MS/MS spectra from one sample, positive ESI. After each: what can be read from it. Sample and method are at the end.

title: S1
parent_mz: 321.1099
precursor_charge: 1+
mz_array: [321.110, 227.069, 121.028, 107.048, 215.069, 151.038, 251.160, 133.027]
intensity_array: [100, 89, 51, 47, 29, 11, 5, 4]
C20H17O4+; most likely C20H16O4 as [M+H]+. No structure assigned. It comes off at 9.3 min.

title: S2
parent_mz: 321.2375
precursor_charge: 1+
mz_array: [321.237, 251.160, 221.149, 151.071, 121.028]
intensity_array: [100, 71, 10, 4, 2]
Best ion formula, uncertain: C18H34NaO3+. This scan alone may not settle the call. It comes off at 6.8 min.

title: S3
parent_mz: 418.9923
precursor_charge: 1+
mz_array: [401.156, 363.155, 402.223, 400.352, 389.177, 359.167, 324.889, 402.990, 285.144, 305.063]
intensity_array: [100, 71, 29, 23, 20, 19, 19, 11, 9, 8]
Reads as inorganic or metal-containing ion. This scan alone may not settle the call. It comes off at 7.6 min.

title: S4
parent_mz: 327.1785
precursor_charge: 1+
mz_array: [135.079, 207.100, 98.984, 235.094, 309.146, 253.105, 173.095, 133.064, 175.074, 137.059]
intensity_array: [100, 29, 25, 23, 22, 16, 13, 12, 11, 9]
Best ion formula, uncertain: C17H27O6+. The call may need more than this one scan. It comes off at 9.2 min.

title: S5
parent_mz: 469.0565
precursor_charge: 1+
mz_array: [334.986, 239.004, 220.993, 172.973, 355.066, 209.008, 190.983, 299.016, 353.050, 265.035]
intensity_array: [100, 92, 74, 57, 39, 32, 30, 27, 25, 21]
Reads as metal adduct ion. It comes off at 6.5 min.

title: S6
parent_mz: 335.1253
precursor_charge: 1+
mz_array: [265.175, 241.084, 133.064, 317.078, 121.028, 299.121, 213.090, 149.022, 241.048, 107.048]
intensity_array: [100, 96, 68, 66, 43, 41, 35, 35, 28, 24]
Best ion formula, uncertain: C21H19O4+. It comes off at 9.3 min.

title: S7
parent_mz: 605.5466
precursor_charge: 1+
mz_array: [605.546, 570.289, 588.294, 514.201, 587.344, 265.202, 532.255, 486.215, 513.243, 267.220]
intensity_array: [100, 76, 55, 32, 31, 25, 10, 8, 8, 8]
Ion formula C39H73O4+; adduct and structure open. This scan alone may not settle the call. Some main peaks are unassigned, so the spectrum may be mixed. It comes off at 8.8 min.

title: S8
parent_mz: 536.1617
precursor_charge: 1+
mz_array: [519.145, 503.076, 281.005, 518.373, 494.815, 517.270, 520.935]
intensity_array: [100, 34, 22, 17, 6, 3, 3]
Reads as siloxane background ion. This scan alone may not settle the call. It comes off at 7.5 min.

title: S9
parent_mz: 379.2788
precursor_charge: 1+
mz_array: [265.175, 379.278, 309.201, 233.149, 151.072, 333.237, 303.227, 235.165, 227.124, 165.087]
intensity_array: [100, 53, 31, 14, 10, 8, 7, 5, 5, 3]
Tentative formulas, best first: C21H40NaO4+ (score 0.22, explains 100%). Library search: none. It comes off at 9.3 min.

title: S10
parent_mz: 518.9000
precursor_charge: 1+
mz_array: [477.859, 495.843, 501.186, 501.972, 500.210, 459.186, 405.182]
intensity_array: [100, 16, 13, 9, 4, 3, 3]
Reads as inorganic or metal-containing ion. This scan alone may not settle the call. It comes off at 6.5 min.

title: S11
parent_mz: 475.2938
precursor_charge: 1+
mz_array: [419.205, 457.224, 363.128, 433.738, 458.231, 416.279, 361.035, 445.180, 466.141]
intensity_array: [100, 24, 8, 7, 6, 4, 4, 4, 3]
Best ion formula, uncertain: C28H44O4P+. This scan alone may not settle the call. Some main peaks are unassigned, so the spectrum may be mixed. It comes off at 7.4 min.

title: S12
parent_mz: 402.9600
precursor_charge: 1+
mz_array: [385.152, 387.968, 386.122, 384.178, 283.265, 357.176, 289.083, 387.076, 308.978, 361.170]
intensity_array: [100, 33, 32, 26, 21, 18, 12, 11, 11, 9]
Reads as inorganic or metal-containing ion. This scan alone may not settle the call. It comes off at 7.4 min.

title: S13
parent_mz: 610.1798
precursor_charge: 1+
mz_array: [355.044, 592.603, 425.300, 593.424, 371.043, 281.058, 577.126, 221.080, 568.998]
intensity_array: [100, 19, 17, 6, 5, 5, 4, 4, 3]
Reads as siloxane background ion. This scan alone may not settle the call. It comes off at 7.0 min.

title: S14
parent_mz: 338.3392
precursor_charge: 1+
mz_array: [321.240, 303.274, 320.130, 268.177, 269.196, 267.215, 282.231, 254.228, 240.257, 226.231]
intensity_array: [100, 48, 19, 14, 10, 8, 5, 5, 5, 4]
Ion formula C22H44NO+; adduct and structure open. This scan alone may not settle the call. Some main peaks are unassigned, so the spectrum may be mixed. It comes off at 7.9 min.

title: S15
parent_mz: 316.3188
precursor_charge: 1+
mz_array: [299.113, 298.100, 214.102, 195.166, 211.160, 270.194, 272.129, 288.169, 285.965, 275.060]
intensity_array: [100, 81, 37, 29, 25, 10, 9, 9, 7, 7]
Best ion formula, uncertain: C19H42NO2+. Some main peaks are unassigned, so the spectrum may be mixed. It comes off at 6.9 min.

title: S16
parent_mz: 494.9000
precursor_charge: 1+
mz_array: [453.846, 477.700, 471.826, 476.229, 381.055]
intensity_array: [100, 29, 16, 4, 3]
Reads as inorganic or metal-containing ion. This scan alone may not settle the call. It comes off at 6.4 min.

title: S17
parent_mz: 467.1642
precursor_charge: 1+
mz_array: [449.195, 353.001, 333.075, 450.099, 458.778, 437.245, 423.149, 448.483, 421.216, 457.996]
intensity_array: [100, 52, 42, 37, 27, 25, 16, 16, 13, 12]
Best ion formula, uncertain: C24H28NaO8+. Some main peaks are unassigned, so the spectrum may be mixed. It comes off at 7.0 min.

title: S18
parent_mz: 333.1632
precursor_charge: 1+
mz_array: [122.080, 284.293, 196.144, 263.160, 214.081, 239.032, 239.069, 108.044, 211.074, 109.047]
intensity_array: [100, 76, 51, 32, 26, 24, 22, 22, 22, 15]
Small ions: 122.080 C4H12NO3+, 108.044 C6H6NO+. No confident formula. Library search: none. It comes off at 7.4 min.

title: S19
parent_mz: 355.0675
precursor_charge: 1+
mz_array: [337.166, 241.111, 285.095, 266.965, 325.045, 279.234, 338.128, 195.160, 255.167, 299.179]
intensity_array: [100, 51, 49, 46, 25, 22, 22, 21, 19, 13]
Reads as siloxane background ion. This scan alone may not settle the call. It comes off at 7.1 min.

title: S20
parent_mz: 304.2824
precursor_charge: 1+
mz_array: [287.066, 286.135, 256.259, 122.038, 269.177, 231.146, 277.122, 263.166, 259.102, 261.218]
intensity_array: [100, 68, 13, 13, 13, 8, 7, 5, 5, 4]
Ion formula C17H38NO3+; adduct and structure open. This scan alone may not settle the call. Some main peaks are unassigned, so the spectrum may be mixed. It comes off at 7.4 min.

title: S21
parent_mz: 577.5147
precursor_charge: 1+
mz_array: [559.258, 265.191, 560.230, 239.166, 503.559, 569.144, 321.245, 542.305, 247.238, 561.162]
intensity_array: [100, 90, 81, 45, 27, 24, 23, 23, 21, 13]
Ion formula C37H69O4+; adduct and structure open. This scan alone may not settle the call. It comes off at 9.0 min.

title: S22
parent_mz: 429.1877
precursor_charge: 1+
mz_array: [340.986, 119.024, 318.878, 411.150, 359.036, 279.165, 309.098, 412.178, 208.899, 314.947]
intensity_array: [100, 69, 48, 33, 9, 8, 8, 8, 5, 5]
Reads as metal adduct ion. This scan alone may not settle the call. It comes off at 7.1 min.

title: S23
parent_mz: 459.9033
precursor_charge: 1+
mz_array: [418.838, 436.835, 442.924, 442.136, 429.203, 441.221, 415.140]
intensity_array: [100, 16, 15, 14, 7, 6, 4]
Reads as inorganic or metal-containing ion. This scan alone may not settle the call. It comes off at 6.6 min.

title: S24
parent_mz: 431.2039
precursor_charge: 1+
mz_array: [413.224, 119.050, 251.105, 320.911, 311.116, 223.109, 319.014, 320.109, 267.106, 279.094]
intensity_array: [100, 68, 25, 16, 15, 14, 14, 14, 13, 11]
Best ion formula, uncertain: C24H31O7+. This scan alone may not settle the call. Some main peaks are unassigned, so the spectrum may be mixed. It comes off at 8.9 min.

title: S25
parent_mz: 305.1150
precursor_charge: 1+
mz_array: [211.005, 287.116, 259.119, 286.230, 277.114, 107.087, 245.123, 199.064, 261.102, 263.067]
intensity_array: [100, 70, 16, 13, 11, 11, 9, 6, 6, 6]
Ion formula C20H17O3+; adduct and structure open. This scan alone may not settle the call. Some main peaks are unassigned, so the spectrum may be mixed. It comes off at 9.2 min.

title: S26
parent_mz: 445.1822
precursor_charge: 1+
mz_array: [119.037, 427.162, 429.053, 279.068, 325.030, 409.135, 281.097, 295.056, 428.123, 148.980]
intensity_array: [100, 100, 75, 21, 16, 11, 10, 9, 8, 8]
Ion formula C24H29O8+; adduct and structure open. This scan alone may not settle the call. Some main peaks are unassigned, so the spectrum may be mixed. It comes off at 7.7 min.

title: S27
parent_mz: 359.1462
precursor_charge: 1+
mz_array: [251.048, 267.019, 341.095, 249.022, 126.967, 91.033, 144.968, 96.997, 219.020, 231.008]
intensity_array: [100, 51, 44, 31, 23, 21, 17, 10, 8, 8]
Best ion formula, uncertain: C20H23O6+. This scan alone may not settle the call. Some main peaks are unassigned, so the spectrum may be mixed. It comes off at 8.2 min.

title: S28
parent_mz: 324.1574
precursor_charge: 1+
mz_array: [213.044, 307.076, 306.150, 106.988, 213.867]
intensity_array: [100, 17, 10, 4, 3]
Best ion formula, uncertain: C20H22NO3+. This scan alone may not settle the call. It comes off at 8.7 min.

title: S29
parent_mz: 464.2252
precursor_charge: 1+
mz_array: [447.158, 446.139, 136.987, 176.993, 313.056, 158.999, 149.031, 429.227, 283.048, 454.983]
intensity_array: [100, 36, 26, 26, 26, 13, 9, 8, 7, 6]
Best ion formula, uncertain: C24H34NO8+. This scan alone may not settle the call. Some main peaks are unassigned, so the spectrum may be mixed. It comes off at 8.7 min.

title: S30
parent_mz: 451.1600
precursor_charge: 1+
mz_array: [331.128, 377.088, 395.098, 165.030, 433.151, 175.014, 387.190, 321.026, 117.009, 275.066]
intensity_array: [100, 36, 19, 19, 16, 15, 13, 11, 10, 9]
Losses from the precursor: H2O to 433.151, C4H8 to 395.098. Tentative formulas, best first: C19H33O8P2+ (score 0.64, explains 98%). The first would be C19H32O8P2 as [M+H]+. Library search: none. It comes off at 8.5 min.

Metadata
Organism: Homo sapiens
MS platform: LTQ Orbitrap Velos
Preparation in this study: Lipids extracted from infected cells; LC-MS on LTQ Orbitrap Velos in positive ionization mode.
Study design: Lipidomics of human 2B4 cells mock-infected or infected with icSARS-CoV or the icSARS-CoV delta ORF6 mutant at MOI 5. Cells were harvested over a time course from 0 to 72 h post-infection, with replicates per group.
Time: 60 h post-infection
Method: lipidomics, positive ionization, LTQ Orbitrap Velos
Dose: MOI 5
Strain: 2B4
Material: cells
Treatment: icSARS-CoV delta ORF6 mutant infection
Project: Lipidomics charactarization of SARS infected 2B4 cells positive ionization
